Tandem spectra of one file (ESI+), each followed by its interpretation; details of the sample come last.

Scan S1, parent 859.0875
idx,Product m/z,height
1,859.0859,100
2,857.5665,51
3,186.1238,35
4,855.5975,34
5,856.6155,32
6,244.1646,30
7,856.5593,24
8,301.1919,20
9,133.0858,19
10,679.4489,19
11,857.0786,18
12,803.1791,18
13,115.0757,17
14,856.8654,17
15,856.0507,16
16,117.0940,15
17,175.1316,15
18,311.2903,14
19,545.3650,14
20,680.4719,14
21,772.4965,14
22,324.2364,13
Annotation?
Fragments with one fitting formula: 133.0858 C6H13O3+, 115.0757 C6H11O2+. tR 8.9 min.

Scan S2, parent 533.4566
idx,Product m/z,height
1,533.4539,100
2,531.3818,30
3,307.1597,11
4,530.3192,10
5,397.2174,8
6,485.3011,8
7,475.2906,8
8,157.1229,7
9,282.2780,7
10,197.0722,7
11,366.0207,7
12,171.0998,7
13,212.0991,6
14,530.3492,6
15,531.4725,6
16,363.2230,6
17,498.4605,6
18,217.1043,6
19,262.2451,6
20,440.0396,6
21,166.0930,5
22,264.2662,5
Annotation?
Ion formula probably C32H62NaO4+. This ion alone may not settle the call. tR 9.3 min.

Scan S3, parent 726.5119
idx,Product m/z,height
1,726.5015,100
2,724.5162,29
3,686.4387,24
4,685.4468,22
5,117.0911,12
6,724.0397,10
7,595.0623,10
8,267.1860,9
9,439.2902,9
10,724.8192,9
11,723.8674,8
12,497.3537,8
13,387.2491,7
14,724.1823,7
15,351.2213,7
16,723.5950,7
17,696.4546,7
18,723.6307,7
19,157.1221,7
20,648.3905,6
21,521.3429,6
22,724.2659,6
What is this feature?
Fragments with one fitting formula: 157.1221 C9H17O2+, 117.0911 C6H13O2+. tR 10.3 min.
